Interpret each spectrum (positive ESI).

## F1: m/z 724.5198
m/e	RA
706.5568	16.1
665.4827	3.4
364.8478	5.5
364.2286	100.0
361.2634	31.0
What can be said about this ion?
Best ion formula, uncertain: C41H75NO7P+. A better scan would help confirm this. Estimated probability 0.65. tR 2848 s.

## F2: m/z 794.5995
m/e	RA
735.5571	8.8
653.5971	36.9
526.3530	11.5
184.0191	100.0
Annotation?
Best ion formula, uncertain: C46H85NO7P+. A better scan would help confirm this. Some main peaks are unassigned, so the spectrum may be mixed. tR 2865 s.

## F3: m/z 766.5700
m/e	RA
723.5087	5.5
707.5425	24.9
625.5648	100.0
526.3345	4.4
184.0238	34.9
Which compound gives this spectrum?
Best ion formula, uncertain: C44H81NO7P+. A better scan would help confirm this. Estimated probability 0.82. tR 2867 s.
Peak assignments: m/z 625.5648 C39H78O3P+

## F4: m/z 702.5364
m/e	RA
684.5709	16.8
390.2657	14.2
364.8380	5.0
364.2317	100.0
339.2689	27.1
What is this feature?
The ion is C39H77NO7P+. A better scan would help confirm this. tR 2871 s.

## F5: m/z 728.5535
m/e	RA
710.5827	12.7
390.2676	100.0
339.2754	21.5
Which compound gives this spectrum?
The ion is C41H79NO7P+. A better scan would help confirm this. tR 2885 s.

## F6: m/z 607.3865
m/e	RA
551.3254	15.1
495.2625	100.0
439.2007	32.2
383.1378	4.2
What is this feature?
C38H56O4P+; most likely C38H55O4P as [M+H]+. No structure assigned. Likely class: Organic phosphoric acids and derivatives. Estimated probability 0.88. tR 2893 s.
Chance of each structure for C38H55O4P [M+H]+: CC(C)(C)c1ccc(OP(=O)(Oc2ccc(C(C)(C)C)cc2C(C)(C)C)Oc2ccc(C(C)(C)C)cc2C(C)(C)C)cc1 (in silico): 16%; (2-tert-butylphenyl) bis(2,4-ditert-butylphenyl) phosphate, CC(C)(C)c1ccc(OP(=O)(Oc2ccccc2C(C)(C)C)Oc2ccc(C(C)(C)C)cc2C(C)(C)C)c(C(C)(C)C)c1: 4%; none of these: 80%
Peak assignments: m/z 383.1378 C22H24O4P+; m/z 439.2007 C26H32O4P+; m/z 495.2625 C30H40O4P+; m/z 551.3254 C34H48O4P+

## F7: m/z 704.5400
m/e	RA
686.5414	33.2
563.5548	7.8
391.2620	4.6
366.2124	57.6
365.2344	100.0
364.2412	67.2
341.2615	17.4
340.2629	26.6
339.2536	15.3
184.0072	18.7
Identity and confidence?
Best ion formula, uncertain: C42H74NO7+. A better scan would help confirm this. tR 2897 s.

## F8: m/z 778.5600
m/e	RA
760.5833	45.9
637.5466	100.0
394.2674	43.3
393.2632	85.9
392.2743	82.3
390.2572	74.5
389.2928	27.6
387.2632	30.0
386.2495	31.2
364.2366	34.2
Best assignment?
Best ion formula, uncertain: C45H79NO7P+. What was isolated is the M+2 isotope of that ion. tR 2901 s.

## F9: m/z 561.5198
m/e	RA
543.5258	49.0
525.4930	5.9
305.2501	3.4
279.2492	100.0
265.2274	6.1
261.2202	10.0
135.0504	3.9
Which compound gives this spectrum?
Best ion formula, uncertain: C37H69O3+. A better scan would help confirm this. Some main peaks are unassigned, so the spectrum may be mixed. tR 2913 s.

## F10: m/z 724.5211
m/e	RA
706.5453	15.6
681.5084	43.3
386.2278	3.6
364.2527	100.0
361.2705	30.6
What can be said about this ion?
Best ion formula, uncertain: C41H75NO7P+. A better scan would help confirm this. tR 2914 s.

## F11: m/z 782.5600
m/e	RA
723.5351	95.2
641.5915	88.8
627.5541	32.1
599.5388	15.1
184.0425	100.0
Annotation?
Best ion formula, uncertain: C44H81NO8P+. A better scan would help confirm this. tR 2925 s.

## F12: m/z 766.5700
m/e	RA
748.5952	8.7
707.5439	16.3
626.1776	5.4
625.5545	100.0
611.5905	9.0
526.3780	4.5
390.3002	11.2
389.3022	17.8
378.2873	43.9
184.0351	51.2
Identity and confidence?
Best ion formula, uncertain: C44H81NO7P+. A better scan would help confirm this. tR 2932 s.

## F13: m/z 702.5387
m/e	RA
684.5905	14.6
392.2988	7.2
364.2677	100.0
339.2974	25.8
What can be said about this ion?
Best ion formula, uncertain: C39H77NO7P+. tR 2934 s.

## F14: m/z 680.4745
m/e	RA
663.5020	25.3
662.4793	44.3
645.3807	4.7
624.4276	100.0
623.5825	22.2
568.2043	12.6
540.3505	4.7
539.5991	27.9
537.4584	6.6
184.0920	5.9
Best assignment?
Best ion formula, uncertain: C42H67NO4P+. Another ion of the same compound would help confirm this. tR 2945 s.

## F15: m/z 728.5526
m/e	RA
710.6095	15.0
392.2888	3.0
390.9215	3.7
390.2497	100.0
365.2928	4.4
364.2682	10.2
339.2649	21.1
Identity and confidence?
Best ion formula, uncertain: C41H79NO7P+. Likely class: Glycerophospholipids. A better scan would help confirm this. Estimated probability 0.77. tR 2950 s.

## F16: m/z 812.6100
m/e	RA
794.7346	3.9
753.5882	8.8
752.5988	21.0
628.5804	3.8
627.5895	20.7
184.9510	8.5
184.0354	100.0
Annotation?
Likely the lipid PC 38:3 (C46H86NO8P, [M+H]+). A better scan would help confirm this. Estimated probability 0.72. tR 2958 s.
Peak assignments: m/z 184.0354 C4H11NO5P+; m/z 627.5895 C39H79O5+

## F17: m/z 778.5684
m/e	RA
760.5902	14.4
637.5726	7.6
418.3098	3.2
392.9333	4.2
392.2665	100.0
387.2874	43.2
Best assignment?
Best ion formula, uncertain: C45H81NO7P+. Estimated probability 0.70. tR 2960 s.
Peak assignments: m/z 387.2874 C25H39O3+

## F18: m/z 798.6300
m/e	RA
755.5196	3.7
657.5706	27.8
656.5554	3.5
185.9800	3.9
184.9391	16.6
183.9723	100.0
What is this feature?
Best ion formula, uncertain: C46H89NO7P+. A better scan would help confirm this. Some main peaks are unassigned, so the spectrum may be mixed. tR 2972 s.

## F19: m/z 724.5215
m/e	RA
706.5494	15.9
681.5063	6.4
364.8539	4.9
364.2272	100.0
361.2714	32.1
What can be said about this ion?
Best ion formula, uncertain: C41H75NO7P+. tR 2981 s.

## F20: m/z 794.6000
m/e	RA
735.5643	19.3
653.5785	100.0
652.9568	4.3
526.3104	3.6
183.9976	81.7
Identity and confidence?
Best ion formula, uncertain: C46H85NO7P+. A better scan would help confirm this. tR 2988 s.

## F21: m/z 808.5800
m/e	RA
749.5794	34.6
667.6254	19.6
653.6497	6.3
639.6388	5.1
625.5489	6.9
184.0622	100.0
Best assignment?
Best ion formula, uncertain: C46H83NO8P+. A better scan would help confirm this. tR 2989 s.

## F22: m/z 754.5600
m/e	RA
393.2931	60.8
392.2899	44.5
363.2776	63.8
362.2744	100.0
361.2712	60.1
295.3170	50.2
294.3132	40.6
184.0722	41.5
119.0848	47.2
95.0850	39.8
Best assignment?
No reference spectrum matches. No formula scored well. Low-mass fragments fit 119.0848 C9H11+, 95.0850 C7H11+. tR 2991 s.

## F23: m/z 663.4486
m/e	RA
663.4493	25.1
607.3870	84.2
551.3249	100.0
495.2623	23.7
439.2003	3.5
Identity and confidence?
Tentatively Tris(2,4-di-tert-butylphenyl)phosphate, CC(C)(C)c1ccc(OP(=O)(Oc2ccc(C(C)(C)C)cc2C(C)(C)C)Oc2ccc(C(C)(C)C)cc2C(C)(C)C)c(C(C)(C)C)c1 (C42H63O4P, [M+H]+). Estimated probability 0.50. tR 2997 s.
Chance of each structure for C42H63O4P [M+H]+: Tris(2,4-di-tert-butylphenyl)phosphate, CC(C)(C)c1ccc(OP(=O)(Oc2ccc(C(C)(C)C)cc2C(C)(C)C)Oc2ccc(C(C)(C)C)cc2C(C)(C)C)c(C(C)(C)C)c1: 50%; none of these: 50%
Peak assignments: m/z 495.2623 C30H40O4P+; m/z 551.3249 C34H48O4P+; m/z 607.3870 C38H56O4P+; m/z 663.4493 C42H64O4P+ precursor

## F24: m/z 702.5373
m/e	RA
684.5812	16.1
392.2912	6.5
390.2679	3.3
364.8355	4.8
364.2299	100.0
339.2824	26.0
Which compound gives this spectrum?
Best ion formula, uncertain: C39H77NO7P+. tR 2999 s.

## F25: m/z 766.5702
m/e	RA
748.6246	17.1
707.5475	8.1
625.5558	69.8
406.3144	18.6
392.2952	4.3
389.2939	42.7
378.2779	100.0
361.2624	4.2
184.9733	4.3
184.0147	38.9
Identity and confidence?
Best ion formula, uncertain: C44H81NO7P+. Estimated probability 0.71. tR 3000 s.
Peak assignments: m/z 184.0147 C7H7NO3P+; m/z 378.2779 C26H36NO+

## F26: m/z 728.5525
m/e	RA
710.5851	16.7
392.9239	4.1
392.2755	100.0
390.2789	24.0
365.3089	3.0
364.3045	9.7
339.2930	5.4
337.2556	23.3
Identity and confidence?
Best ion formula, uncertain: C41H79NO7P+. A better scan would help confirm this. Estimated probability 0.87. tR 3012 s.
Peak assignments: m/z 392.2755 C23H38NO4+

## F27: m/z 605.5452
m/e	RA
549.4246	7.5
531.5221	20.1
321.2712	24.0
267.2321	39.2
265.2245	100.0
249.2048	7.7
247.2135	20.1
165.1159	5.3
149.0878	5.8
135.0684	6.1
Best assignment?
Best ion formula, uncertain: C39H73O4+. A better scan would help confirm this. tR 3023 s.

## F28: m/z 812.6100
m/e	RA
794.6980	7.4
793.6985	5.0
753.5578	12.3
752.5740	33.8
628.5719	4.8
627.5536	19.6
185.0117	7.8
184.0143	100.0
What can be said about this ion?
Tentatively the lipid PC 38:3 (C46H86NO8P, [M+H]+). Estimated probability 0.61. tR 3032 s.
Peak assignments: m/z 184.0143 C7H7NO3P+

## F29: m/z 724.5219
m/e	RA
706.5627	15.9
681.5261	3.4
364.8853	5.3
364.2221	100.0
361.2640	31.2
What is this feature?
Best ion formula, uncertain: C41H75NO7P+. A better scan would help confirm this. Estimated probability 0.75. tR 3048 s.
Peak assignments: m/z 364.2221 C17H35NO5P+

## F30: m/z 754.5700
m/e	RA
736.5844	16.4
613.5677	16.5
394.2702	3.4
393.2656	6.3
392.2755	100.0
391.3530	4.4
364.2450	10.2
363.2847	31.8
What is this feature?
The ion is C43H81NO7P+. A better scan would help confirm this. Estimated probability 0.94. tR 3056 s.
Peak assignments: m/z 364.2450 C21H34NO4+; m/z 391.3530 C26H47O2+; m/z 392.2755 C23H38NO4+

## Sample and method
Species: Homo sapiens
MS platform: LTQ Orbitrap Velos
Preparation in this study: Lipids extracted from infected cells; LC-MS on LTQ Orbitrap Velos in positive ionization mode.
Treatment: icSARS-CoV infection
Time: 12 h post-infection
Material: cells
Dose: MOI 5
Method: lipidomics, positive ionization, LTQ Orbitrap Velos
Strain: 2B4
Data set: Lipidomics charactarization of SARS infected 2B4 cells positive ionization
